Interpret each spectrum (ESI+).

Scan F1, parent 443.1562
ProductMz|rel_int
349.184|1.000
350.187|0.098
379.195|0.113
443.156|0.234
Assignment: Ion formula probably C19H24N4NaO7+. Another ion of the same compound would help confirm this. Much of the strong signal is not assigned to this ion. Retention time: 1.2 min.

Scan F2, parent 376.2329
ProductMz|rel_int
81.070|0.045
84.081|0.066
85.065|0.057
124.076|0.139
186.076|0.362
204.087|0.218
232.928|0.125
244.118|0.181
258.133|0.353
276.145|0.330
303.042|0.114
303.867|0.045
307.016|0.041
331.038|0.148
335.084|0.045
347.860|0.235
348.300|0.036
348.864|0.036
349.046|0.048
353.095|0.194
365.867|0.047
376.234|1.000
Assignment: By mass alone: 124.076 C7H10NO+, 85.065 C5H9O+, 84.081 C5H10N+, 81.070 C6H9+. Possible markers: 84.081 (lysine or pipecolate immonium). Ranked ion formulas (unconfirmed): C18H34NO7+, score 0.38. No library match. Retention time: 1.2 min.

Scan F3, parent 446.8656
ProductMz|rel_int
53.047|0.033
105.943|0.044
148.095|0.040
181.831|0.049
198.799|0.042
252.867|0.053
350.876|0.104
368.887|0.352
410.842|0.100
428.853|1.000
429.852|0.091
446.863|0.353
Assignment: Likely inorganic or metal-containing ion. (p = 0.80). Retention time: 1.2 min.

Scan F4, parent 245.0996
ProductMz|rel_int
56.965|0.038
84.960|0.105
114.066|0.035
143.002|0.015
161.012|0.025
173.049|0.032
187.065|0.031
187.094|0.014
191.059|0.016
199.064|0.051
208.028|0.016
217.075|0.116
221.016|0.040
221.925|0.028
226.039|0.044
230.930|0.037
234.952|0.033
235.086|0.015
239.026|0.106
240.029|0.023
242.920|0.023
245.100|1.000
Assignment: Ion formula probably C9H18NaO6+. Another ion of the same compound would help confirm this. Retention time: 1.2 min.

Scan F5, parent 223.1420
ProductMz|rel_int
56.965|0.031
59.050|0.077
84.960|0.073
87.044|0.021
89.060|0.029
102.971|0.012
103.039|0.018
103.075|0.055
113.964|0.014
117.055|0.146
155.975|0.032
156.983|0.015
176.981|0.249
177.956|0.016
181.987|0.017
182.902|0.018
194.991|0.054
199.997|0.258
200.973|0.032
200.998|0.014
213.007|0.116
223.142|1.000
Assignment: Ion formula C10H20N2NaO2+; adduct and structure open. Another ion of the same compound would help confirm this. Retention time: 1.2 min.

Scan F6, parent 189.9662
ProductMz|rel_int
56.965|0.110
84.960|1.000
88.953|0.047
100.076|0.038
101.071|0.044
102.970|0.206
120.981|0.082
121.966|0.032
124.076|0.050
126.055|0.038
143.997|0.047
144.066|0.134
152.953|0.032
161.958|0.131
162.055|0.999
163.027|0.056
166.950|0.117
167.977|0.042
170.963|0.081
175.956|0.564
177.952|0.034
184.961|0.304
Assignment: Likely inorganic or metal-containing ion. (p = 0.80). Retention time: 1.2 min.

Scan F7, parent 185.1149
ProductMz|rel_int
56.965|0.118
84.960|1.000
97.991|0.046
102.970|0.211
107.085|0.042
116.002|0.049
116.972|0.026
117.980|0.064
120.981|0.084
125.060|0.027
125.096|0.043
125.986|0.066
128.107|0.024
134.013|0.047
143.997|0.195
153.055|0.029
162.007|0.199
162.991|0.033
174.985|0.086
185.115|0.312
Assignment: Ion formula probably C8H18NaO3+. Another ion of the same compound would help confirm this. Much of the strong signal is not assigned to this ion. Retention time: 1.2 min.

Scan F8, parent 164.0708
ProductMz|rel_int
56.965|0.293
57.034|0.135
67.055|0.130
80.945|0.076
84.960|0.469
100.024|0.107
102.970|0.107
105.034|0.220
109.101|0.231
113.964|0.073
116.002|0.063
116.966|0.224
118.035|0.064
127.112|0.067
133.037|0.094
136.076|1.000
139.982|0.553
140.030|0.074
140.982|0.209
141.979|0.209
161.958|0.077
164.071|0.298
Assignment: Ion formula C9H10NO2+; adduct and structure open. This scan alone may not settle the call. Much of the strong signal is not assigned to this ion. Retention time: 1.2 min.

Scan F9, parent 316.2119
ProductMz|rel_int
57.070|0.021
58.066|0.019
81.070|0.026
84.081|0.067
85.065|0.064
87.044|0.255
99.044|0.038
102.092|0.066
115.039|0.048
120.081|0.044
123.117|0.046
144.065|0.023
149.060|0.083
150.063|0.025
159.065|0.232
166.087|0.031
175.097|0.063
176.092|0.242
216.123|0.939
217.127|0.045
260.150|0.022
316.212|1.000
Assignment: [M+H]+ of C16H29NO5; best candidate, uncertain: COC(=O)CCC(=O)OCCN1C(C)(C)CC(O)CC1(C)C. (p = 0.63). Retention time: 1.2 min.
Candidates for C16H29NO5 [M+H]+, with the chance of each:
0.63 COC(=O)CCC(=O)OCCN1C(C)(C)CC(O)CC1(C)C
0.06 C=C(CC(=O)OC)OOCCN1C(C)(C)CC(O)CC1(C)C
0.03 COC(=O)CCC(=O)OCCN1C(C)(C)CCC(O)C1(C)C
0.28 none of these
Fragment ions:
316.212: C16H30NO5+ precursor
216.123: C10H18NO4+
176.092: C7H14NO4+
175.097: C8H15O4+
159.065: C7H11O4+
149.060: C9H9O2+
123.117: C9H15+
120.081: C8H10N+
115.039: C5H7O3+
102.092: C5H12NO+
99.044: C5H7O2+
87.044: C4H7O2+
85.065: C5H9O+
84.081: C5H10N+

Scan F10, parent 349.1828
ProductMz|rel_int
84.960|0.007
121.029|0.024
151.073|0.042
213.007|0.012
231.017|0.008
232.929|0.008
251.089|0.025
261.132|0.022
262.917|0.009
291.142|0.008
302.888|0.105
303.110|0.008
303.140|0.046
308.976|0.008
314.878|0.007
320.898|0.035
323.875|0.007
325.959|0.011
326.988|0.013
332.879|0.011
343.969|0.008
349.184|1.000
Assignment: Ion formula probably C14H30NaO8+. This scan alone may not settle the call. Retention time: 1.2 min.

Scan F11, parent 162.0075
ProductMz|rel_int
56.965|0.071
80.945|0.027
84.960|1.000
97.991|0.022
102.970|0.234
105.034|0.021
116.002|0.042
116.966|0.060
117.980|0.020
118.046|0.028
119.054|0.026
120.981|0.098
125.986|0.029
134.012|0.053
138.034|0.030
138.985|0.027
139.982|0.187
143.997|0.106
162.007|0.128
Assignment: Likely metal adduct ion. (p = 0.64). Retention time: 1.2 min.

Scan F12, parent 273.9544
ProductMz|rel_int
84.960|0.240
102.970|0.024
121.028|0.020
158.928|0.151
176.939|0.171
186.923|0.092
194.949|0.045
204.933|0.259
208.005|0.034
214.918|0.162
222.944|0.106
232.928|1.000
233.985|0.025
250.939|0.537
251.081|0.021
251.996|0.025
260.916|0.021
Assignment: Likely inorganic or metal-containing ion. (p = 0.80). Retention time: 1.2 min.

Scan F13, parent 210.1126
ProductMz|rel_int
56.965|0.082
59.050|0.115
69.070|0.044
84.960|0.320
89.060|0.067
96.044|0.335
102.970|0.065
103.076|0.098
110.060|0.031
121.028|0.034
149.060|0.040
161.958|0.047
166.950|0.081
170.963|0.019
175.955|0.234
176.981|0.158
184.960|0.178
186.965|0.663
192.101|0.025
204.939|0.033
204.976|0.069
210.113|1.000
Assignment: Likely formula C11H15NO3 ([M+H]+, ion C11H16NO3+). Much of the strong signal is not assigned to this ion. Retention time: 1.2 min.

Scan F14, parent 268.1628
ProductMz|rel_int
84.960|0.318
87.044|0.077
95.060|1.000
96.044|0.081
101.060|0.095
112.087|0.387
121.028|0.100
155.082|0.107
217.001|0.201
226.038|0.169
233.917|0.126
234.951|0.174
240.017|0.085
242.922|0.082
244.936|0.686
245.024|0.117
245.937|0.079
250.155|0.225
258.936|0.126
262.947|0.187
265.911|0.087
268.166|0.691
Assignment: By mass alone: 87.044 C4H7O2+. No confident formula. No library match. Retention time: 1.2 min.

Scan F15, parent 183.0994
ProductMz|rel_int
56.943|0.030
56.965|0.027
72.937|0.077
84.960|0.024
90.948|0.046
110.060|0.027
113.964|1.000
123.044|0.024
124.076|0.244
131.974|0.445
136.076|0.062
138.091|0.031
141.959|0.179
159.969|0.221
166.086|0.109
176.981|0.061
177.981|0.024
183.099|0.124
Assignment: Ion formula probably C6H11N6O+. This scan alone may not settle the call. Much of the strong signal is not assigned to this ion. Retention time: 1.3 min.

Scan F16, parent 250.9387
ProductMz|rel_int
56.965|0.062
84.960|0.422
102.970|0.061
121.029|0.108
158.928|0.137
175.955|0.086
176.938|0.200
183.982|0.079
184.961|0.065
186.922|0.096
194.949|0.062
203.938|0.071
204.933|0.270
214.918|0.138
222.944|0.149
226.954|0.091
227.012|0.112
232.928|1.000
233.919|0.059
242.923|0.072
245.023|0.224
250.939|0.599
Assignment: Likely inorganic or metal-containing ion. (p = 0.80). Retention time: 1.3 min.

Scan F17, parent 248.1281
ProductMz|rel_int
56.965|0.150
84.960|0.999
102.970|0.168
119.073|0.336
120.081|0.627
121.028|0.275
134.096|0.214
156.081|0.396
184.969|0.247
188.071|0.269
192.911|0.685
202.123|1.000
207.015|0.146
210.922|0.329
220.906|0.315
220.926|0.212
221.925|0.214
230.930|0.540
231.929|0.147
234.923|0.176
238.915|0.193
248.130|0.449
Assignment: Likely formula C14H17NO3 ([M+H]+, ion C14H18NO3+). Much of the strong signal is not assigned to this ion. Retention time: 1.3 min.

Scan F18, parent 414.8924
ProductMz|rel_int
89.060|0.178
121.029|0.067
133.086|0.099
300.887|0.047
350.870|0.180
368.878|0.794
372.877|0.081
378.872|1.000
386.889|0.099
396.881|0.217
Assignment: Likely inorganic or metal-containing ion. (p = 0.80). Retention time: 1.3 min.

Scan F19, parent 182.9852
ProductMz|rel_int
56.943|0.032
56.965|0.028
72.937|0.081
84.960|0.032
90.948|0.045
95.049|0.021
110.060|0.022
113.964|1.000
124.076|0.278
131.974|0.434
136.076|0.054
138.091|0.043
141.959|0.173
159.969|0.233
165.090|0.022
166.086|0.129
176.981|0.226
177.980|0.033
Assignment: Likely inorganic or metal-containing ion. (p = 0.80). Retention time: 1.3 min.

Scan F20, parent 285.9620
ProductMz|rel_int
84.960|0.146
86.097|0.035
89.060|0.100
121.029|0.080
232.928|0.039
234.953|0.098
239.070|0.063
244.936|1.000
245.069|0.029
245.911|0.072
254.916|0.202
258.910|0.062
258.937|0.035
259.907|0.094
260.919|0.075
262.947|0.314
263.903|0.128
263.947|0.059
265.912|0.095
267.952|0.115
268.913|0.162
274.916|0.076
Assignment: Likely inorganic or metal-containing ion. (p = 0.80). Retention time: 1.3 min.

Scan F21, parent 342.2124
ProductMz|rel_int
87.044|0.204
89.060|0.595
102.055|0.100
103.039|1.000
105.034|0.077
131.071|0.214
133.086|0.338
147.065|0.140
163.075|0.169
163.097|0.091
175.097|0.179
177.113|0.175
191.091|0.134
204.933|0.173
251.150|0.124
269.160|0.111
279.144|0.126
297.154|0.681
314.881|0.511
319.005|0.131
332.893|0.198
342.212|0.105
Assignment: Tentatively CCOC(=O)COCCOCCOCCOCCOCCO or a related isomer (C14H28O8, [M+NH4]+). (p = 0.50). Retention time: 1.3 min.
Candidates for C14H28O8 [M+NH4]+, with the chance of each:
0.42 CCOC(=O)COCCOCCOCCOCCOCCO
0.58 none of these
Fragment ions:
342.212: C14H32NO8+ precursor
297.154: C12H25O8+ (C2H7N lost)
279.144: C12H23O7+ (C2H9NO lost)
269.160: C11H25O7+ (C3H7NO lost)
251.150: C11H23O6+ (C3H9NO2 lost)
177.113: C8H17O4+
175.097: C8H15O4+
163.097: C7H15O4+
163.075: C10H11O2+
147.065: C6H11O4+
131.071: C6H11O3+
105.034: C7H5O+
103.039: C4H7O3+
89.060: C4H9O2+
87.044: C4H7O2+

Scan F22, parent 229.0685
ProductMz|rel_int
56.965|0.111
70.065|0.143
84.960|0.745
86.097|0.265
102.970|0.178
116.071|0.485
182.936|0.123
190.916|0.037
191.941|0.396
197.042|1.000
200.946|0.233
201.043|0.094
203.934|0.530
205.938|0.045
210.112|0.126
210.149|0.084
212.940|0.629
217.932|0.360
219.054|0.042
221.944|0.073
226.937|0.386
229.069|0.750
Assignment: Losses from the precursor: CH4O to 197.042. By mass alone: 70.065 C4H8N+. No confident formula. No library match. Retention time: 1.3 min.

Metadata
Organism or sample type: Homo sapiens
MS platform: Q Exactive
Study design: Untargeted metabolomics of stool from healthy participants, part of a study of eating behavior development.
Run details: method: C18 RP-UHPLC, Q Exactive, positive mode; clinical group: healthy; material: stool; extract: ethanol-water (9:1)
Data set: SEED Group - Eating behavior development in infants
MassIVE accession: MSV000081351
